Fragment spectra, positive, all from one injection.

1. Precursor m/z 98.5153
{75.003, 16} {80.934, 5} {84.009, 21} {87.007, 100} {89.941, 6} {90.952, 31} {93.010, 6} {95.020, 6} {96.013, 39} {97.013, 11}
Formula: undetermined. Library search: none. RT 9.5 min.

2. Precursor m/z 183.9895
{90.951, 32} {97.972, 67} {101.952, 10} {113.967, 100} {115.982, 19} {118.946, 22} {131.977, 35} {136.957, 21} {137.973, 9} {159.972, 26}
Likely inorganic or metal-containing ion. (p = 0.80). RT 9.9 min.

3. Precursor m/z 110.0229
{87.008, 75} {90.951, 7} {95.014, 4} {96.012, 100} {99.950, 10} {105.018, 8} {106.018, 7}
Formula: undetermined. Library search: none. RT 10.0 min.

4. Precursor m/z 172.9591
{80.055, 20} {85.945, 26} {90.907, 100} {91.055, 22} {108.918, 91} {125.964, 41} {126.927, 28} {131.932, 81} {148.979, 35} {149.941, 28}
Likely inorganic or metal-containing ion. A better scan would help confirm this. (p = 0.78). RT 9.7 min.

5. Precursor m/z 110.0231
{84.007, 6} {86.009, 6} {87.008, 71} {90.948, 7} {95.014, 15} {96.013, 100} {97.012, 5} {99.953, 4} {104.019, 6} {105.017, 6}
Formula: undetermined. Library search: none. RT 10.0 min.

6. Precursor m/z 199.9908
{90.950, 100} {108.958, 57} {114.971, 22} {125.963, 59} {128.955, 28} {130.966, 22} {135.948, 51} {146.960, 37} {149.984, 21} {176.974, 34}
Likely inorganic or metal-containing ion. (p = 0.80). RT 9.8 min.

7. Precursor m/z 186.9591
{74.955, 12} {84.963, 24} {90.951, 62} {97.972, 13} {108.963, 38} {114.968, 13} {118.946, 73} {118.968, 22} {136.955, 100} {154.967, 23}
Likely inorganic or metal-containing ion. (p = 0.80). RT 10.0 min.

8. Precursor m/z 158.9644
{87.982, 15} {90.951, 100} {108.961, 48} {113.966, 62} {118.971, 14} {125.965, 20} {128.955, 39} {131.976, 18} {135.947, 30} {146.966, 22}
Likely inorganic or metal-containing ion. A better scan would help confirm this. (p = 0.76). RT 9.8 min.

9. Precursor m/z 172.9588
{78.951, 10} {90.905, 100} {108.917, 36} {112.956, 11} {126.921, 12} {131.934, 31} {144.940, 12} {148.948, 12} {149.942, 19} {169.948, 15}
Likely inorganic or metal-containing ion. A better scan would help confirm this. (p = 0.78). RT 9.6 min.

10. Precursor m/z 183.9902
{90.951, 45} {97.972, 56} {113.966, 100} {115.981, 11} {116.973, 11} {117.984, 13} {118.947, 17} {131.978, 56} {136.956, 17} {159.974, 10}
Likely inorganic or metal-containing ion. (p = 0.80). RT 9.8 min.

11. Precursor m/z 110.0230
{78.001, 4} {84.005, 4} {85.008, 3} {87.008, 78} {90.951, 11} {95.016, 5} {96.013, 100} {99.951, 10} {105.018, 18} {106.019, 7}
Formula: undetermined. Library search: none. RT 9.9 min.

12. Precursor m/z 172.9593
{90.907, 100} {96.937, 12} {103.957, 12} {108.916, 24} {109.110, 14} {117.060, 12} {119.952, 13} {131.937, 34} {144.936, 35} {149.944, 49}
Likely inorganic or metal-containing ion. A better scan would help confirm this. (p = 0.78). RT 9.7 min.

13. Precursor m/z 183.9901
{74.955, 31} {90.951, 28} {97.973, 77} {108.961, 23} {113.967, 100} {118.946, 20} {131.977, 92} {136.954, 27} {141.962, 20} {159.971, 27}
Likely inorganic or metal-containing ion. (p = 0.80). RT 10.0 min.

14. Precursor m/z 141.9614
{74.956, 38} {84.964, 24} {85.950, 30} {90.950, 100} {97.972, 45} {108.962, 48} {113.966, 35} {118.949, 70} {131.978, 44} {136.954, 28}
Likely inorganic or metal-containing ion. (p = 0.80). RT 9.7 min.

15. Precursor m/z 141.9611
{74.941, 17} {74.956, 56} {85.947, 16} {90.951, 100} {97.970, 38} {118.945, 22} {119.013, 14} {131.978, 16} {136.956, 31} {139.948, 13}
Likely inorganic or metal-containing ion. A better scan would help confirm this. (p = 0.73). RT 9.8 min.

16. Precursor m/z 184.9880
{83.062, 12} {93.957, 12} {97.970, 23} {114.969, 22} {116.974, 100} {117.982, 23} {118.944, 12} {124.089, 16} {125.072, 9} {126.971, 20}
Likely inorganic or metal-containing ion. A better scan would help confirm this. (p = 0.78). RT 9.6 min.

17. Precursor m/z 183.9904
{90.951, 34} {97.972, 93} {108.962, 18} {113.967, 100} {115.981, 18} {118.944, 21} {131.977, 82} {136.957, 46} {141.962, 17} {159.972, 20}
Likely inorganic or metal-containing ion. (p = 0.80). RT 9.7 min.

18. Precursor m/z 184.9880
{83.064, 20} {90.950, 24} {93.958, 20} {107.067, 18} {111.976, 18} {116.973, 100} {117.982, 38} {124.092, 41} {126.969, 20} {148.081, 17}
Likely inorganic or metal-containing ion. A better scan would help confirm this. (p = 0.78). RT 9.5 min.

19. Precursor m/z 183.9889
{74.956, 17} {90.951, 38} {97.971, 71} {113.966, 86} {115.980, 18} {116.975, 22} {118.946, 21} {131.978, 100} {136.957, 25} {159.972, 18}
Likely inorganic or metal-containing ion. (p = 0.80). RT 9.9 min.

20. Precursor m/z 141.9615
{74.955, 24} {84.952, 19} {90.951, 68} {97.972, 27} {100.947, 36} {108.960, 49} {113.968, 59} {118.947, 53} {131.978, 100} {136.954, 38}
Likely inorganic or metal-containing ion. (p = 0.80). RT 9.6 min.

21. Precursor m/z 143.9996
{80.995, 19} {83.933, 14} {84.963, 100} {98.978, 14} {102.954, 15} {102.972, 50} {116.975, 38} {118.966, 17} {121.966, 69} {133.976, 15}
Likely inorganic or metal-containing ion. A better scan would help confirm this. (p = 0.71). RT 9.8 min.

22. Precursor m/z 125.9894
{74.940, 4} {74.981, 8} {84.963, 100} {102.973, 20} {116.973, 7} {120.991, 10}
Likely inorganic or metal-containing ion. (p = 0.80). RT 9.7 min.

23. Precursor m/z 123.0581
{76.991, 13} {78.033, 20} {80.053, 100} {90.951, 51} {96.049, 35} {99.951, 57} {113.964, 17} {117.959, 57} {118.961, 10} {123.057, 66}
Precursor loses HCN to 96.049, HNCO to 80.053. Formula: undetermined. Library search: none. RT 9.8 min.

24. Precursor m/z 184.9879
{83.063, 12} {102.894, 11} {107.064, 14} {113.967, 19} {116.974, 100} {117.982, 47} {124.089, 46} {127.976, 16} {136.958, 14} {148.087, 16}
Likely inorganic or metal-containing ion. A better scan would help confirm this. (p = 0.78). RT 9.5 min.

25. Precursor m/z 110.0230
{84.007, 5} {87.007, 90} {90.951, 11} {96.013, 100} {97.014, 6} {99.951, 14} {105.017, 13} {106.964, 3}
Formula: undetermined. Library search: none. RT 9.9 min.

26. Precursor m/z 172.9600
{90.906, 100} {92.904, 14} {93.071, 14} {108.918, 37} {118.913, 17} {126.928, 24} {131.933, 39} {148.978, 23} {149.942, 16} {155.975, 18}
Likely inorganic or metal-containing ion. A better scan would help confirm this. (p = 0.78). RT 9.6 min.

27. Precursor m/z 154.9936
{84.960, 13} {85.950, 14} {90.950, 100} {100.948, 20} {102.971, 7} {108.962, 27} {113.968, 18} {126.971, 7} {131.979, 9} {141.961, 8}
Likely inorganic or metal-containing ion. A better scan would help confirm this. (p = 0.73). RT 9.7 min.

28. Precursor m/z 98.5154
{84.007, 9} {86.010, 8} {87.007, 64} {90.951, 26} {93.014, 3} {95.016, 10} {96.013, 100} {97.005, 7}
Formula: undetermined. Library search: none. RT 9.6 min.

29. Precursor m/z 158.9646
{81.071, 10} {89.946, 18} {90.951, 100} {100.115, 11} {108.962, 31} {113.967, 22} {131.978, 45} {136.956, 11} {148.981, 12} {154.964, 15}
Likely inorganic or metal-containing ion. (p = 0.80). RT 9.6 min.

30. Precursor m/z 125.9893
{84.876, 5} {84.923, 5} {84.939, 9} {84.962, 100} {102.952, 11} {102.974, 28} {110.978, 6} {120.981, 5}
Likely inorganic or metal-containing ion. A better scan would help confirm this. (p = 0.78). RT 9.7 min.

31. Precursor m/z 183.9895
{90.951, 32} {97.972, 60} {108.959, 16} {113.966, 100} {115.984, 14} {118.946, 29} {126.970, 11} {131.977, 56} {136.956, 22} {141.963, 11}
Likely inorganic or metal-containing ion. (p = 0.80). RT 9.9 min.

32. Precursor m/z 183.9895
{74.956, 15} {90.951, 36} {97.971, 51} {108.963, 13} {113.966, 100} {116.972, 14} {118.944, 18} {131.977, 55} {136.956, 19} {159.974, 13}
Likely inorganic or metal-containing ion. (p = 0.80). RT 9.9 min.

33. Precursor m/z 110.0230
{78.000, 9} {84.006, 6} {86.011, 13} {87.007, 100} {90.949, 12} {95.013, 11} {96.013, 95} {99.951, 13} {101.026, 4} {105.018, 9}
Formula: undetermined. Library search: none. RT 9.8 min.

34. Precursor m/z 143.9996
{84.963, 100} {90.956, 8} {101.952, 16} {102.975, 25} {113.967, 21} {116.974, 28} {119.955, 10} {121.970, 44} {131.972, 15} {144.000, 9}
Likely inorganic or metal-containing ion. A better scan would help confirm this. (p = 0.74). RT 9.8 min.

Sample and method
Sample origin: Mus musculus
Acquired on: maXis
Study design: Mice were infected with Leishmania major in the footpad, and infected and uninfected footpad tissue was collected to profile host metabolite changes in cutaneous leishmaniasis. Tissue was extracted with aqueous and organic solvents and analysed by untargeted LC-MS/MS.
Material: ear tissue
Data set: Molecular changes associated with cutaneous leishmaniasis
Keywords: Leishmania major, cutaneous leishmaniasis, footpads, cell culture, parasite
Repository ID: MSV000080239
